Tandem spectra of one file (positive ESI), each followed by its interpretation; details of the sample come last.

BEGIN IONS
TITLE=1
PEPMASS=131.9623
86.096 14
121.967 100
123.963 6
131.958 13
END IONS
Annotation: Likely inorganic or metal-containing ion. Eluted at 7.5 min.

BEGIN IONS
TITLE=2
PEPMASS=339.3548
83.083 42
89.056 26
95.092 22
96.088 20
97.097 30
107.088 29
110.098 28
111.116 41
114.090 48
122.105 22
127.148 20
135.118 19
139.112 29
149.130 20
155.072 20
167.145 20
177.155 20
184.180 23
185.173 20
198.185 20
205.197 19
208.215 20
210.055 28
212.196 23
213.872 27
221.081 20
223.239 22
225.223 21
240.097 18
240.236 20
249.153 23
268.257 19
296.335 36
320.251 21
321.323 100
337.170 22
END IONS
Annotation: Low-mass fragments fit 139.112 C9H15O+, 127.148 C9H19+, 111.116 C8H15+. Eluted at 8.6 min.

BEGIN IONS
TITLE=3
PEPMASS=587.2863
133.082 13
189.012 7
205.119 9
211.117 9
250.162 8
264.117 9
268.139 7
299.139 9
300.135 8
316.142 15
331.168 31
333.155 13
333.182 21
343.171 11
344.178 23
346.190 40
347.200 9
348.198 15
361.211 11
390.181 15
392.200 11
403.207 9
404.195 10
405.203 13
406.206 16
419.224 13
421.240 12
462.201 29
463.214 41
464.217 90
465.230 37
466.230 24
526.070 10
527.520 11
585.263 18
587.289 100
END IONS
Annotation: Ion C33H39N4O6+, likely [M+H]+ of C33H38N4O6; structure open. Likely class: Tetrapyrroles and derivatives. A better scan would help confirm this. Eluted at 4.3 min.
Annotated peaks: 587.289 = precursor; 466.230 = C26H32N3O5+ (loss of C7H7NO); 465.230 = C29H29N4O2+ (loss of C4H10O4); 464.217 = C26H30N3O5+ (loss of C7H9NO); 463.214 = C31H29NO3+•; 462.201 = C26H28N3O5+ (loss of C7H11NO); 406.206 = C28H26N2O+•; 404.195 = C24H26N3O3+ (loss of C9H13NO3); 403.207 = C30H27O+ (loss of C3H12N4O5); 392.200 = C28H26NO+ (loss of C5H13N3O5); 390.181 = C23H24N3O3+ (loss of C10H15NO3); 361.211 = C20H29N2O4+; 347.200 = C24H27O2+; 346.190 = C22H24N3O+; 344.178 = C24H24O2+•; 343.171 = C15H25N3O6+•; 333.182 = C18H25N2O4+; 333.155 = C16H21N4O4+; 331.168 = C23H23O2+; 299.139 = C17H19N2O3+; 264.117 = C9H18N3O6+; 211.117 = C8H19O6+; 205.119 = C8H17N2O4+
Chance of each structure for C33H38N4O6 [M+H]+: C=CC1=C(C)C(Cc2[nH]c(C=c3[nH]c(=CC4=NC(=O)C(C)C4=CC)c(C)c3CCC(=O)O)c(CCC(=O)O)c2C)NC1=O: 0.30; other: 0.70

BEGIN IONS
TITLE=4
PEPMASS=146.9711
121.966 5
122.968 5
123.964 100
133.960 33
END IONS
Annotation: Likely inorganic or metal-containing ion. Eluted at 10.5 min.

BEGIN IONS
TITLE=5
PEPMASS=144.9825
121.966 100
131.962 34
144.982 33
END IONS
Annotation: Likely inorganic or metal-containing ion. Eluted at 7.0 min.

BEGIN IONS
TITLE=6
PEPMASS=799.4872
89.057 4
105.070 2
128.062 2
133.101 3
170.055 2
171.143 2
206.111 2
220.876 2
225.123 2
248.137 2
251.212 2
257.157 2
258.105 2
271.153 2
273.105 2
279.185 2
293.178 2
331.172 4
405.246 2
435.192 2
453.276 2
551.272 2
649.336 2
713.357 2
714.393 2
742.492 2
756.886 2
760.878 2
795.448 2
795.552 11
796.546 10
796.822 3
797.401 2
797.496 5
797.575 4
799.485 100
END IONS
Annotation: Low-mass fragments fit 170.055 C6H8N3O3+, 133.101 C10H13+, 105.070 C8H9+. Eluted at 6.7 min.

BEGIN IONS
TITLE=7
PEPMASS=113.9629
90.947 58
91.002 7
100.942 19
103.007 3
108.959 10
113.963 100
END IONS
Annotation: Likely inorganic or metal-containing ion. A better scan would help confirm this. Eluted at 4.2 min.

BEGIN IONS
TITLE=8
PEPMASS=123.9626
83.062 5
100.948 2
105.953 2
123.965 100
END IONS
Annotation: Likely inorganic or metal-containing ion. Eluted at 8.1 min.

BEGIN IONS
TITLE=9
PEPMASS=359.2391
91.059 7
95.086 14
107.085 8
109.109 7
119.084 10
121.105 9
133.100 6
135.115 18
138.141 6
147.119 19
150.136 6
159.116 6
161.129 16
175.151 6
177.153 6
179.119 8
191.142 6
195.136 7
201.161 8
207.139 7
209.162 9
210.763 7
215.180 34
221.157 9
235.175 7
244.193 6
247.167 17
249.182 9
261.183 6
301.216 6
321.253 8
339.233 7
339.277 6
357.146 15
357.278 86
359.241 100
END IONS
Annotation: Low-mass fragments fit 159.116 C12H15+, 133.100 C10H13+, 107.085 C8H11+, 95.086 C7H11+. Eluted at 5.4 min.

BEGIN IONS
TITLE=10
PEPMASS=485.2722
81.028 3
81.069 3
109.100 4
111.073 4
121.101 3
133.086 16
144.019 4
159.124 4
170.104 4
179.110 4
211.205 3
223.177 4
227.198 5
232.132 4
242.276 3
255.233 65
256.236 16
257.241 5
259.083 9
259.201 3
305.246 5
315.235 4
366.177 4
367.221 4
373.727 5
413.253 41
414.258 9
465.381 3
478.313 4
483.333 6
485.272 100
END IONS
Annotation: Low-mass fragments fit 159.124 C6H15N4O+, 121.101 C9H13+. Eluted at 6.8 min.

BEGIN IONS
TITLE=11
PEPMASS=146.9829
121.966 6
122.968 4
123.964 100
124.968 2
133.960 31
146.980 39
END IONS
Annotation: Likely inorganic or metal-containing ion. Eluted at 9.0 min.

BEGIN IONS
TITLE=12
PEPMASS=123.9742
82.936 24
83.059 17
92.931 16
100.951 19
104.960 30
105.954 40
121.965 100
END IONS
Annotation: Likely inorganic or metal-containing ion. Eluted at 10.4 min.

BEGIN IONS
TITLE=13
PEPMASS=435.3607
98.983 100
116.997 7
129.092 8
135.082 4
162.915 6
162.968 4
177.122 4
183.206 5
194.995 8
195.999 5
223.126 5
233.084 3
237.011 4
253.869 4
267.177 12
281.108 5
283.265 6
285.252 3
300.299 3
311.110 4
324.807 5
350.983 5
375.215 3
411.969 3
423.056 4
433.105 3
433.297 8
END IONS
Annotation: Tentatively Tris(2-ethylhexyl)phosphate, CCCCC(CC)COP(=O)(OCC(CC)CCCC)OCC(CC)CCCC or a related isomer (C24H51O4P, [M+H]+). Likely class: Organic phosphoric acids and derivatives. A better scan would help confirm this. Eluted at 9.0 min.
Annotated peaks: 98.983 = H4O4P+
Chance of each structure for C24H51O4P [M+H]+: Tris(2-ethylhexyl)phosphate, CCCCC(CC)COP(=O)(OCC(CC)CCCC)OCC(CC)CCCC: 0.31; other: 0.69

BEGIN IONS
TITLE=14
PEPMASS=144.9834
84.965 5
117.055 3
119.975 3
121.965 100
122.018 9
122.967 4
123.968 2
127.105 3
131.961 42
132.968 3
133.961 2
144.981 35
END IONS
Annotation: Likely inorganic or metal-containing ion. Eluted at 4.5 min.

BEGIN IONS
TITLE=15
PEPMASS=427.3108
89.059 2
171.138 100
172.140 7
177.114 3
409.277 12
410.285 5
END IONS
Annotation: Tentative formulas, best first: C22H43N4O2S+ 0.37. Low-mass fragments fit 171.138 C10H19O2+. Eluted at 4.9 min.

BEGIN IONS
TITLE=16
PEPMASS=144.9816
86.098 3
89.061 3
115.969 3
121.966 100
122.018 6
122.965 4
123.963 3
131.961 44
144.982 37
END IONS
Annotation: Likely inorganic or metal-containing ion. Eluted at 4.5 min.

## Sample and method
Organism or sample type: Homo sapiens
Acquired on: maXis impact HD
Preparation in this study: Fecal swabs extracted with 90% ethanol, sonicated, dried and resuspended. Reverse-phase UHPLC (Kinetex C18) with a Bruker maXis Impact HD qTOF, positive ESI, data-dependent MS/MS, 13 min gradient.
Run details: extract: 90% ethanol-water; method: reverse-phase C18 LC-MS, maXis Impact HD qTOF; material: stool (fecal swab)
Project: American Gut Phase 1 - Metabolomics
Accession: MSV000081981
